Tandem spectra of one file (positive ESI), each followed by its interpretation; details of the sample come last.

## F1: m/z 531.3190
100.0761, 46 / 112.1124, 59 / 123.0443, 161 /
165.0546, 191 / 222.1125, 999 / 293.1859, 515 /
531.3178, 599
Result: Likely Kukoamine A, O=C(CCc1ccc(O)c(O)c1)NCCCNCCCCNCCCNC(=O)CCc1ccc(O)c(O)c1 (C28H42N4O6, [M+H]+). (p = 0.82). Eluted at 1.2 min.
Possible structures for C28H42N4O6 [M+H]+ (probability): Kukoamine A, O=C(CCc1ccc(O)c(O)c1)NCCCNCCCCNCCCNC(=O)CCc1ccc(O)c(O)c1 (82%) | Kukoamine B, NCCCN(CCCCNCCCNC(=O)CCc1ccc(O)c(O)c1)C(=O)CCc1ccc(O)c(O)c1 (14%) | none of these (4%)
Peaks: 531.3178 = C28H43N4O6+ (precursor) | 293.1859 = C16H25N2O3+ | 222.1125 = C12H16NO3+ | 165.0546 = C9H9O3+ | 123.0443 = C7H7O2+ | 112.1124 = C7H14N+ | 100.0761 = C5H10NO+

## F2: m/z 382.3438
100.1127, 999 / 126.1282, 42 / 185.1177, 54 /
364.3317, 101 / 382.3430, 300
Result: Ion C22H44N3O2+, likely [M+H]+ of C22H43N3O2; structure open. (p = 0.81). Eluted at 1.0 min.
Peaks: 382.3430 = C22H44N3O2+ (precursor) | 126.1282 = C8H16N+ | 100.1127 = C6H14N+

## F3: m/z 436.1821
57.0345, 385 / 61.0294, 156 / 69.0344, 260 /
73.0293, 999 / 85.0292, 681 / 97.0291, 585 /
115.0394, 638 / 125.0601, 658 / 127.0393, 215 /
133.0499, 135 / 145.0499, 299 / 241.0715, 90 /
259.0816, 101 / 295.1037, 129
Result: Tentatively guaiacol-GX, COc1ccccc1OC1OC(COC2OCC(O)C(O)C2O)C(O)C(O)C1O or a related isomer (C18H26O11, [M+NH4]+). Likely class: Organooxygen compounds. (p = 0.52). Eluted at 1.0 min.
Possible structures for C18H26O11 [M+NH4]+ (probability): guaiacol-GX, COc1ccccc1OC1OC(COC2OCC(O)C(O)C2O)C(O)C(O)C1O (26%) | none of these (74%)
Peaks: 295.1037 = C11H19O9+ | 259.0816 = C11H15O7+ | 241.0715 = C11H13O6+ | 145.0499 = C6H9O4+ | 133.0499 = C5H9O4+ | 127.0393 = C6H7O3+ | 125.0601 = C7H9O2+ | 115.0394 = C5H7O3+ | 97.0291 = C5H5O2+ | 85.0292 = C4H5O2+ | 73.0293 = C3H5O2+ | 69.0344 = C4H5O+ | 61.0294 = C2H5O2+ | 57.0345 = C3H5O+

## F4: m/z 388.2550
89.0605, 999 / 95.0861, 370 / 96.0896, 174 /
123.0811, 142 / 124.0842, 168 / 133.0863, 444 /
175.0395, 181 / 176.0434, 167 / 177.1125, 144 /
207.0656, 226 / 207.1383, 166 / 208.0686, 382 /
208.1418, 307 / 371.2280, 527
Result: Likely Octaethylene glycol, OCCOCCOCCOCCOCCOCCOCCOCCO (C16H34O9, [M+NH4]+). (p = 0.85). Eluted at 1.1 min.
Possible structures for C16H34O9 [M+NH4]+ (probability): Octaethylene glycol, OCCOCCOCCOCCOCCOCCOCCOCCO (85%) | none of these (15%)
Peaks: 371.2280 = C16H35O9+ | 207.1383 = C13H19O2+ | 177.1125 = C8H17O4+ | 133.0863 = C6H13O3+ | 123.0811 = C8H11O+ | 95.0861 = C7H11+ | 89.0605 = C4H9O2+

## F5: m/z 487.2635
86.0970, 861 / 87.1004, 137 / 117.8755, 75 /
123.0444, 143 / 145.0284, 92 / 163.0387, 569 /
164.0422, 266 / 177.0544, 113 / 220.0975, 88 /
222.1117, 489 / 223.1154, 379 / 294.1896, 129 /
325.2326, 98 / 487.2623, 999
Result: Small ions: 123.0444 C7H7O2+, 86.0970 C5H12N+. Often a marker: 86.0970 (leucine or isoleucine immonium); isomers are possible. Eluted at 1.2 min.

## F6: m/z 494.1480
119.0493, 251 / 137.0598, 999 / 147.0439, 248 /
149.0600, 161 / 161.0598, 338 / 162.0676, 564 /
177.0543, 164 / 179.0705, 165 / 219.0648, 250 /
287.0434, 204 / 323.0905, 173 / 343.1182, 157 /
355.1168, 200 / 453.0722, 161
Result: Tentative composition C23H28NO9S+. (p = 0.78). Eluted at 1.2 min.
Peaks: 343.1182 = C19H19O6+ | 287.0434 = C8H15O9S+ | 219.0648 = C12H11O4+ | 179.0705 = C10H11O3+ | 177.0543 = C10H9O3+ | 162.0676 = C10H10O2+• | 161.0598 = C10H9O2+ | 149.0600 = C9H9O2+ | 147.0439 = C9H7O2+ | 137.0598 = C8H9O2+ | 119.0493 = C8H7O+

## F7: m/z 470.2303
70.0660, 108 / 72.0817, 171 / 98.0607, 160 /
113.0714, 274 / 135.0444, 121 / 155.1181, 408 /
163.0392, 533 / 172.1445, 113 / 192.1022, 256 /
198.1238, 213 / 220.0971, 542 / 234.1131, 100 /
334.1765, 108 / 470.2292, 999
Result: Tentatively Di-caffeoyl-spermidine, O=C(C=Cc1ccc(O)c(O)c1)NCCCCNCCCNC(=O)C=Cc1ccc(O)c(O)c1 or a related isomer (C25H31N3O6, [M+H]+). (p = 0.68). Eluted at 1.0 min.
Possible structures for C25H31N3O6 [M+H]+ (probability): Di-caffeoyl-spermidine, O=C(C=Cc1ccc(O)c(O)c1)NCCCCNCCCNC(=O)C=Cc1ccc(O)c(O)c1 (22%) | NCCCN(CCCCNC(=O)C=Cc1ccc(O)c(O)c1)C(=O)C=Cc1ccc(O)c(O)c1 (7%) | NCCCCNCCCN(C(=O)C=Cc1ccc(O)c(O)c1)C(=O)C=Cc1ccc(O)c(O)c1 (3%) | none of these (68%)
Peaks: 470.2292 = C25H32N3O6+ (precursor) | 334.1765 = C17H24N3O4+ | 234.1131 = C13H16NO3+ | 220.0971 = C12H14NO3+ | 198.1238 = C9H16N3O2+ | 192.1022 = C11H14NO2+ | 172.1445 = C8H18N3O+ | 163.0392 = C9H7O3+ | 155.1181 = C8H15N2O+ | 135.0444 = C8H7O2+ | 113.0714 = C5H9N2O+ | 98.0607 = C5H8NO+ | 72.0817 = C4H10N+ | 70.0660 = C4H8N+

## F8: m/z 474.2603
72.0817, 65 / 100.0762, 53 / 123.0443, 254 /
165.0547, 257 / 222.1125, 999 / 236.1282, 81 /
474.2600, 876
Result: Likely Di-dihydrocaffeoyl spermidine, O=C(CCc1ccc(O)c(O)c1)NCCCCNCCCNC(=O)CCc1ccc(O)c(O)c1 (C25H35N3O6, [M+H]+). Likely class: Phenols. (p = 0.82). Eluted at 1.2 min.
Possible structures for C25H35N3O6 [M+H]+ (probability): Di-dihydrocaffeoyl spermidine, O=C(CCc1ccc(O)c(O)c1)NCCCCNCCCNC(=O)CCc1ccc(O)c(O)c1 (82%) | NCCCCN(CCCNC(=O)CCc1ccc(O)c(O)c1)C(=O)CCc1ccc(O)c(O)c1 (6%) | NCCCNCCCCN(C(=O)CCc1ccc(O)c(O)c1)C(=O)CCc1ccc(O)c(O)c1 (3%) | NCCCN(CCCCNC(=O)CCc1ccc(O)c(O)c1)C(=O)CCc1ccc(O)c(O)c1 (3%) | none of these (6%)
Peaks: 474.2600 = C25H36N3O6+ (precursor) | 236.1282 = C13H18NO3+ | 222.1125 = C12H16NO3+ | 165.0547 = C9H9O3+ | 123.0443 = C7H7O2+ | 100.0762 = C5H10NO+ | 72.0817 = C4H10N+

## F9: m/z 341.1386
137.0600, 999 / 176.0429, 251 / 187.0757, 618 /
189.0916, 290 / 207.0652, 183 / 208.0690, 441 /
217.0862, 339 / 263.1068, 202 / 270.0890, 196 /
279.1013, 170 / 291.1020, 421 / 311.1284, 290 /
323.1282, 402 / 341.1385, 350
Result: [M+H-H2O]+ of C20H22O6; best candidate, uncertain: pinoresinol, COc1cc(C2OCC3C(c4ccc(O)c(OC)c4)OCC23)ccc1O. (p = 0.70). Eluted at 1.1 min.
Possible structures for C20H22O6 [M+H-H2O]+ (probability): pinoresinol, COc1cc(C2OCC3C(c4ccc(O)c(OC)c4)OCC23)ccc1O (70%) | COc1cc(C2c3cc(O)c(OC)cc3CC3C(O)OCC23)ccc1O (8%) | COc1cc(C2c3cc(O)c(OC)cc3C(O)C3COCC23)ccc1O (7%) | none of these (15%)
Peaks: 341.1385 = C20H21O5+ (precursor) | 323.1282 = C20H19O4+ | 311.1284 = C19H19O4+ | 291.1020 = C19H15O3+ | 279.1013 = C18H15O3+ | 270.0890 = C16H14O4+• | 263.1068 = C18H15O2+ | 217.0862 = C13H13O3+ | 207.0652 = C11H11O4+ | 189.0916 = C12H13O2+ | 187.0757 = C12H11O2+ | 137.0600 = C8H9O2+

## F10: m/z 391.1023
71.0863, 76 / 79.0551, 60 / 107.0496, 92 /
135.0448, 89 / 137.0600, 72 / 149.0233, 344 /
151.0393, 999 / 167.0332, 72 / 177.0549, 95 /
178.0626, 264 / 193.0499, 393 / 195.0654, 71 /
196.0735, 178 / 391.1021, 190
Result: Tentative composition C19H19O9+. (p = 0.65). Eluted at 1.1 min.
Peaks: 391.1021 = C19H19O9+ (precursor) | 196.0735 = C10H12O4+• | 195.0654 = C10H11O4+ | 193.0499 = C10H9O4+ | 178.0626 = C10H10O3+• | 177.0549 = C10H9O3+ | 151.0393 = C8H7O3+ | 149.0233 = C8H5O3+ | 137.0600 = C8H9O2+ | 135.0448 = C8H7O2+ | 107.0496 = C7H7O+ | 79.0551 = C6H7+ | 71.0863 = C5H11+

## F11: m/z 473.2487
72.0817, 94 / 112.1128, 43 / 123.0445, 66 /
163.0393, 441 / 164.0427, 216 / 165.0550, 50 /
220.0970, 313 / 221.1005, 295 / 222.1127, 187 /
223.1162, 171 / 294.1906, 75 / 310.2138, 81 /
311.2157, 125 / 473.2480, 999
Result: [M+H]+ of C25H33N3O6; best candidate, uncertain: O=C(C=Cc1ccc(O)c(O)c1)NCCCCNCCCNC(=O)CCc1ccc(O)c(O)c1. The selected precursor is its M+1 isotope peak. (p = 0.52). Eluted at 1.1 min.

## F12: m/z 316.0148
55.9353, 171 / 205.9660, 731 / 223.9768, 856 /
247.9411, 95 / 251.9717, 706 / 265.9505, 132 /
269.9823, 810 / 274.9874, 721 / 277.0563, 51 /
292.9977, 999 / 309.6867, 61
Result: Likely inorganic or metal-containing ion. (p = 0.80). Eluted at 1.0 min.

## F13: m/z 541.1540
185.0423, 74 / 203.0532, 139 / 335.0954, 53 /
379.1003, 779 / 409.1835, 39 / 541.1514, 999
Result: Tentatively COc1cc(C=CC(=O)OCC2OC(CO)(OC3OC(CO)C(O)C(O)C3O)C(O)C2O)ccc1O or a related isomer (C22H30O14, [M+Na]+). Likely class: Cinnamic acids and derivatives. (p = 0.52). Eluted at 1.1 min.
Possible structures for C22H30O14 [M+Na]+ (probability): Arillatose B, COc1cc(C=CC(=O)OCC2OC(OC3(CO)OC(CO)C(O)C3O)C(O)C(O)C2O)ccc1O (17%) | COc1cc(C=CC(=O)OCC2OC(CO)(OC3OC(CO)C(O)C(O)C3O)C(O)C2O)ccc1O (6%) | Sibiricose A5, COc1cc(C=CC(=O)OC2C(O)C(CO)OC2(CO)OC2OC(CO)C(O)C(O)C2O)ccc1O (5%) | none of these (72%)
Peaks: 541.1514 = C22H30NaO14+ (precursor) | 409.1835 = C19H30NaO8+ | 379.1003 = C16H20NaO9+ | 335.0954 = C11H20NaO10+ | 203.0532 = C6H12NaO6+ | 185.0423 = C6H10NaO5+

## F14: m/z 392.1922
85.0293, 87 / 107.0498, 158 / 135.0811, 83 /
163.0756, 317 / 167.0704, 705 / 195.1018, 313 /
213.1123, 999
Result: Tentatively Dihydrosyringin, COc1cc(CCCO)cc(OC)c1OC1OC(CO)C(O)C(O)C1O or a related isomer (C17H26O9, [M+NH4]+). (p = 0.60). Eluted at 1.1 min.
Possible structures for C17H26O9 [M+NH4]+ (probability): Dihydrosyringin, COc1cc(CCCO)cc(OC)c1OC1OC(CO)C(O)C(O)C1O (60%) | none of these (40%)
Peaks: 213.1123 = C11H17O4+ | 195.1018 = C11H15O3+ | 167.0704 = C9H11O3+ | 163.0756 = C10H11O2+ | 135.0811 = C9H11O+ | 107.0498 = C7H7O+ | 85.0293 = C4H5O2+

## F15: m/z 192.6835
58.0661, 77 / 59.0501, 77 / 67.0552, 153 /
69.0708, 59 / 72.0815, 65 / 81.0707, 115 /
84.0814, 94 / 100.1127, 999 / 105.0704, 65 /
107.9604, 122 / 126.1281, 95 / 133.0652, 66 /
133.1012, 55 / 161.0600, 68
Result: No annotation. Eluted at 1.0 min.

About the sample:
Organism: Solanum tuberosum
Acquired on: Orbitrap
Study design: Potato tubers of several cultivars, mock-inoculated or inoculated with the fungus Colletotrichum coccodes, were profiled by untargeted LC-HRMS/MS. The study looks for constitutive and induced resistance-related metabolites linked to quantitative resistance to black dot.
Material: tuber skin (periderm)
Extract: methanol with 1% acetic acid
